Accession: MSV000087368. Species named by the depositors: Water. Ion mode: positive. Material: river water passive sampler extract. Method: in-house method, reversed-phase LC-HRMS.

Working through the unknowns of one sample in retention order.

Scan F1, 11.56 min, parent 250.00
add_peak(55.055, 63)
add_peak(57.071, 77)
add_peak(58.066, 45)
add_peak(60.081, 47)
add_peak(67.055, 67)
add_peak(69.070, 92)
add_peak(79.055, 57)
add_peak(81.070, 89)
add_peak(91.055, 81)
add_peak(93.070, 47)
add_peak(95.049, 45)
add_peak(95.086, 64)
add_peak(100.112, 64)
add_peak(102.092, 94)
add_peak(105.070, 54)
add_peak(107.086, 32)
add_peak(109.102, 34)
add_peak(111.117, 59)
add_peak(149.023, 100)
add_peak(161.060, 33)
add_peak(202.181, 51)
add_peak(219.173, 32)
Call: Small ions: 95.049 C6H7O+.

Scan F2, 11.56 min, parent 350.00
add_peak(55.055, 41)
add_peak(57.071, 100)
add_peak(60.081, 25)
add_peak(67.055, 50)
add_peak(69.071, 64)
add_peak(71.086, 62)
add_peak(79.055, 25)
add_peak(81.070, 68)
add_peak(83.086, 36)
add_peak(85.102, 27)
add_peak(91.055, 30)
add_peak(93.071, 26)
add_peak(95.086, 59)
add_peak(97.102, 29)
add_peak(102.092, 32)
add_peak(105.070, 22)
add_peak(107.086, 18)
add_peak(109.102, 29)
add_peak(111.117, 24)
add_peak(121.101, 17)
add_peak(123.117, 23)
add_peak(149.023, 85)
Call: Small ions: 123.117 C9H15+, 111.117 C8H15+, 109.102 C8H13+, 107.086 C8H11+, 91.055 C7H7+, 85.102 C6H13+, 83.086 C6H11+, 81.070 C6H9+. Possible markers: 91.055 (benzyl or tropylium).

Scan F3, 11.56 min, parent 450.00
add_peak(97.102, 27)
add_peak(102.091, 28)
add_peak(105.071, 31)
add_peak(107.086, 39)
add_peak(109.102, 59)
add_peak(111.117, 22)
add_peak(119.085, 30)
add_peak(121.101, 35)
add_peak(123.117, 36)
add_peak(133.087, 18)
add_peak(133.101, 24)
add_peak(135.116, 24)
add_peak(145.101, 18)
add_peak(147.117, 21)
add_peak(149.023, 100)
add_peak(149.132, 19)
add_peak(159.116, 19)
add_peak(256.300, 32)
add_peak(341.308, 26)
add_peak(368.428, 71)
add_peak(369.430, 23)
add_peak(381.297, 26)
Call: Small ions: 147.117 C11H15+, 123.117 C9H15+, 119.085 C9H11+, 111.117 C8H15+, 102.091 C5H12NO+.

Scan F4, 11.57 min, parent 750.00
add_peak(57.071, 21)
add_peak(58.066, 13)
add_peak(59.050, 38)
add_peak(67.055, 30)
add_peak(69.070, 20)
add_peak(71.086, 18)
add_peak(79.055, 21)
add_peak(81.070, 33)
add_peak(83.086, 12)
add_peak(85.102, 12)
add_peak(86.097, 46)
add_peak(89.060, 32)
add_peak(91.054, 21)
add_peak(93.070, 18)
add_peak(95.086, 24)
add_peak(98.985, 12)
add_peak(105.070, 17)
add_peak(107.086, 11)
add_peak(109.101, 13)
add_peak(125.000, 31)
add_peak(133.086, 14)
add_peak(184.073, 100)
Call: Small ions: 109.101 C8H13+, 107.086 C8H11+, 105.070 C8H9+, 93.070 C7H9+, 91.054 C7H7+, 89.060 C4H9O2+, 86.097 C5H12N+, 85.102 C6H13+, 83.086 C6H11+, 81.070 C6H9+. Possible markers: 91.054 (benzyl or tropylium), 89.060 (polyethylene glycol unit).

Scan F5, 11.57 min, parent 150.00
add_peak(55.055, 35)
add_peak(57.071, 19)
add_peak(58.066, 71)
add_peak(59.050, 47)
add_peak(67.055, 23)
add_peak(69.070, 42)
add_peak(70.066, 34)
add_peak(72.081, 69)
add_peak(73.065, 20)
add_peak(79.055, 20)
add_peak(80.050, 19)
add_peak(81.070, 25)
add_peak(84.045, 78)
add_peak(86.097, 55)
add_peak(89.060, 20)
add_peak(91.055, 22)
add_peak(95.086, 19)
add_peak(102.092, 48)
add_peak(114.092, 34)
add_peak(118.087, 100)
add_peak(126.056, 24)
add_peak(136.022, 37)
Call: Unassigned.

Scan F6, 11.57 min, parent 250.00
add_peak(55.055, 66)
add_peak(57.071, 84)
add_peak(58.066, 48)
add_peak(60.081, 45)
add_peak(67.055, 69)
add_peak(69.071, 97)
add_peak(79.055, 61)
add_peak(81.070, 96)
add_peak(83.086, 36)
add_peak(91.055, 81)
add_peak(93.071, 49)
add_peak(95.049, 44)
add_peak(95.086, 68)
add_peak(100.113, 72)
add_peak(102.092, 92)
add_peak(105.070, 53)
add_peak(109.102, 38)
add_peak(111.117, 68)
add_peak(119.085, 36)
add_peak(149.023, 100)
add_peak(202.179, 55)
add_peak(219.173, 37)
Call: Small ions: 95.049 C6H7O+.

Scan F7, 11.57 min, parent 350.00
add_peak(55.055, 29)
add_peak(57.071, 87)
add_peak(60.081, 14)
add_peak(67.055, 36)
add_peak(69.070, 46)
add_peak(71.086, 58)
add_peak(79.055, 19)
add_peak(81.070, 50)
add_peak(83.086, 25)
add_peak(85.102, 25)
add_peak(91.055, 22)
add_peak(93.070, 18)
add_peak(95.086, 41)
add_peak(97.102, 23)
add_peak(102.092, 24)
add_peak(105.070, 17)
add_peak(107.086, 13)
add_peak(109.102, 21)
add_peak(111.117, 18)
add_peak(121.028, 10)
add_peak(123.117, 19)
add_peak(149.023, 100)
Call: Small ions: 123.117 C9H15+, 111.117 C8H15+, 109.102 C8H13+, 107.086 C8H11+, 105.070 C8H9+, 91.055 C7H7+, 85.102 C6H13+, 83.086 C6H11+, 81.070 C6H9+. Possible markers: 91.055 (benzyl or tropylium).

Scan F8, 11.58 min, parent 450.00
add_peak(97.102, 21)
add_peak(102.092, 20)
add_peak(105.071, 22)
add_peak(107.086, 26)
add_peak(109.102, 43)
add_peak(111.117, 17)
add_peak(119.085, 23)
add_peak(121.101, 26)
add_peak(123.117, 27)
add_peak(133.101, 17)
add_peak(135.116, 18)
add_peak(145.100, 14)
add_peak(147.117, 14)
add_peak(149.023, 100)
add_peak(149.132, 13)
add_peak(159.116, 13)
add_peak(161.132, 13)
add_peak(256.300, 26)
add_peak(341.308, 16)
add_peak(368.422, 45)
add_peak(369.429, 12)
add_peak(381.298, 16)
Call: Small ions: 161.132 C12H17+, 147.117 C11H15+, 123.117 C9H15+, 119.085 C9H11+, 111.117 C8H15+, 107.086 C8H11+.

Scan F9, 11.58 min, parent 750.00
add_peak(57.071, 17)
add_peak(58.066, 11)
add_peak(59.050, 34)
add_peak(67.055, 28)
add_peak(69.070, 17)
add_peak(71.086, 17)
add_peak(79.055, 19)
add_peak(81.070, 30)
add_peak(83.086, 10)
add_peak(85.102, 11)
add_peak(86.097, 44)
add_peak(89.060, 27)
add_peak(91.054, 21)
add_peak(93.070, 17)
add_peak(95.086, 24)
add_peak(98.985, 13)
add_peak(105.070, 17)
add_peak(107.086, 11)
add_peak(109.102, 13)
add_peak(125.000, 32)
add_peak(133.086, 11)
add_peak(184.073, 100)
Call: Small ions: 109.102 C8H13+, 107.086 C8H11+, 105.070 C8H9+, 91.054 C7H7+, 89.060 C4H9O2+, 86.097 C5H12N+, 85.102 C6H13+, 83.086 C6H11+, 81.070 C6H9+, 67.055 C5H7+. Possible markers: 91.054 (benzyl or tropylium), 89.060 (polyethylene glycol unit).

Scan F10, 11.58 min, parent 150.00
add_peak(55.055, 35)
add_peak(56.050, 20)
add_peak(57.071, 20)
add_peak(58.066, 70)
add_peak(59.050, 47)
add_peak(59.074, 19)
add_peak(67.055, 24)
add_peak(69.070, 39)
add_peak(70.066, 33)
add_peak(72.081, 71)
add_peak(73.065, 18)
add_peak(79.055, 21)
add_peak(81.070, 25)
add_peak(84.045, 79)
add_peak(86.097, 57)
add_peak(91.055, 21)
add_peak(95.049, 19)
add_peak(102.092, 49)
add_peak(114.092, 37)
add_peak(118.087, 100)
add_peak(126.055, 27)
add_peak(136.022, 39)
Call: No annotation.

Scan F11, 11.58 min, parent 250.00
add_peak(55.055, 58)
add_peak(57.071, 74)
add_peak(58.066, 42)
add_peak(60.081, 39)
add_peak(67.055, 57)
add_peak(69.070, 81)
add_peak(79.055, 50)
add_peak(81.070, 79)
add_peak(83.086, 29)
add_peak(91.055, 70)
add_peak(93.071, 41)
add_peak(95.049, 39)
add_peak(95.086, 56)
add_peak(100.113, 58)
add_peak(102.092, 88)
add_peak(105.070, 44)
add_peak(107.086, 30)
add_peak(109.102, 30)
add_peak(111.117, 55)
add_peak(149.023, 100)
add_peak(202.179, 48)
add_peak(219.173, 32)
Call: Small ions: 95.049 C6H7O+.

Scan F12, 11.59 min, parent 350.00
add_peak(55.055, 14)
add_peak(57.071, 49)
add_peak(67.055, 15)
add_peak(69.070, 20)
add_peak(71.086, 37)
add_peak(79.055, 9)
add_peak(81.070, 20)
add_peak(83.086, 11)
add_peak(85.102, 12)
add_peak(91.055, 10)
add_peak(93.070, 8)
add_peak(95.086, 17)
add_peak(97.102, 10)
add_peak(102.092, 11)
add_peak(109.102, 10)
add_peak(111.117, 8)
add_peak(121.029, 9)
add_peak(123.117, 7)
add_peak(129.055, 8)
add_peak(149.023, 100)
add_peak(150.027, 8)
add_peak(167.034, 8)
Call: Small ions: 129.055 C6H9O3+, 123.117 C9H15+, 111.117 C8H15+, 109.102 C8H13+, 91.055 C7H7+, 85.102 C6H13+, 83.086 C6H11+, 81.070 C6H9+.

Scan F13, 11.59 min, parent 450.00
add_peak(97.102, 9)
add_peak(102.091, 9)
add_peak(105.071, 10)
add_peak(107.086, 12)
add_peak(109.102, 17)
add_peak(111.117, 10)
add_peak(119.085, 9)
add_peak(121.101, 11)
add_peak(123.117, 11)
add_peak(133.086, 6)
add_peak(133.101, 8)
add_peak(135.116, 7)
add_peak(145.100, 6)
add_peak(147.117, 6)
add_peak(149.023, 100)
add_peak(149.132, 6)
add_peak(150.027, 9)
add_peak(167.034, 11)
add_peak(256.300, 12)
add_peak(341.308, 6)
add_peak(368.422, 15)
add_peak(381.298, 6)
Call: Small ions: 147.117 C11H15+, 123.117 C9H15+, 119.085 C9H11+, 111.117 C8H15+, 107.086 C8H11+, 102.091 C5H12NO+.

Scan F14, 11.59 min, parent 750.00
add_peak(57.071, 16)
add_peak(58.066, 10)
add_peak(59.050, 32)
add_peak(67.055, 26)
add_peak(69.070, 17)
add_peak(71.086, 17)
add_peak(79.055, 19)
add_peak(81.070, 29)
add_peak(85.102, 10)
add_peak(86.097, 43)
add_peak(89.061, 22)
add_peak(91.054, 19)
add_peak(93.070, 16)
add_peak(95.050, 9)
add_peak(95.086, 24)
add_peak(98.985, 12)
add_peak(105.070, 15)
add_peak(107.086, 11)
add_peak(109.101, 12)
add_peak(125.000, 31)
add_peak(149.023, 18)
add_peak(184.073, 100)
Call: Small ions: 109.101 C8H13+, 107.086 C8H11+, 105.070 C8H9+, 93.070 C7H9+, 91.054 C7H7+, 86.097 C5H12N+, 85.102 C6H13+, 81.070 C6H9+, 69.070 C5H9+, 67.055 C5H7+. Possible markers: 91.054 (benzyl or tropylium).

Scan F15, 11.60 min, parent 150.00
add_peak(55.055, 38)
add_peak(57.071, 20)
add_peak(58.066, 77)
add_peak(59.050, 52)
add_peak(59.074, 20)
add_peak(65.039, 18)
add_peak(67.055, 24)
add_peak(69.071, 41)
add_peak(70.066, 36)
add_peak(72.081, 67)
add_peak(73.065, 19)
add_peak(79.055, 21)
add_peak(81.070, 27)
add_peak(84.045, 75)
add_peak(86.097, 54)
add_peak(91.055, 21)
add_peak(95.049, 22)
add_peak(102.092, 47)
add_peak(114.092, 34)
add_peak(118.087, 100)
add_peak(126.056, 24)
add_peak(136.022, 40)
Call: Unassigned.
